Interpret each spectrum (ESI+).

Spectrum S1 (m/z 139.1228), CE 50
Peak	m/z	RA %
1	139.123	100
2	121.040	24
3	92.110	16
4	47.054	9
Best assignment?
The ion is C8H15N2+. A better scan would help confirm this. RT 3.4 min.

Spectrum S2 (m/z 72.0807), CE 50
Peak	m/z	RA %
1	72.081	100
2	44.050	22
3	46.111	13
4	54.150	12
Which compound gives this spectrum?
The ion is C4H10N+. A better scan would help confirm this. RT 3.4 min.

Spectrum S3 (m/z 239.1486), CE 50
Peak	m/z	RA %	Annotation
1	89.060	100	C4H9O2+
2	133.085	19	C6H13O3+
3	181.730	13
4	116.168	12
5	78.914	12
What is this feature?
[M+H]+ of C10H22O6; best candidate, uncertain: pentaethylene glycol, OCCOCCOCCOCCOCCO. RT 3.4 min.
Structure candidates for C10H22O6 [M+H]+, most likely first: pentaethylene glycol, OCCOCCOCCOCCOCCO (0.60); other (0.40)

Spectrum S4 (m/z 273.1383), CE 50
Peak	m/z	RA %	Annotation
1	180.081	100	C13H10N+
2	167.073	51	C12H9N+•
3	273.137	46	precursor
4	107.073	22	C7H9N+•
5	64.030	21
6	50.068	20
7	148.139	19
What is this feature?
The ion is C19H17N2+. A better scan would help confirm this. RT 3.4 min.

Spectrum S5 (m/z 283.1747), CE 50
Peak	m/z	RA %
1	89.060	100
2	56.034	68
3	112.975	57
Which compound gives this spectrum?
Ion formula probably C12H27O7+. Much of the strong signal is not assigned to this ion. RT 3.4 min.

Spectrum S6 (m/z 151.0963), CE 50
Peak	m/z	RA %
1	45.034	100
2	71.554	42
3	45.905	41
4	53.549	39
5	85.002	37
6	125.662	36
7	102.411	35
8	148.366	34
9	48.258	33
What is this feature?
Likely formula C6H14O4 ([M+H]+, ion C6H15O4+). Much of the strong signal is not assigned to this ion. RT 3.4 min.

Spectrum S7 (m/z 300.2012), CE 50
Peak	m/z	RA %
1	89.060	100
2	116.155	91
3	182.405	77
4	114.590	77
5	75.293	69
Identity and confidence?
The ion is C12H30NO7+. A better scan would help confirm this. Much of the strong signal is not assigned to this ion. RT 3.4 min.

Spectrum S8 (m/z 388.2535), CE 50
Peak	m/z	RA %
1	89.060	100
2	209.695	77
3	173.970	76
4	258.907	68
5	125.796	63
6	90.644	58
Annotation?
[M+NH4]+ of C16H34O9, probably Octaethylene glycol, OCCOCCOCCOCCOCCOCCOCCOCCO. Much of the strong signal is not assigned to this ion. RT 3.4 min.

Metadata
MS platform: Thermo Orbitrap Exploris 240
Run type: pooled QC
Run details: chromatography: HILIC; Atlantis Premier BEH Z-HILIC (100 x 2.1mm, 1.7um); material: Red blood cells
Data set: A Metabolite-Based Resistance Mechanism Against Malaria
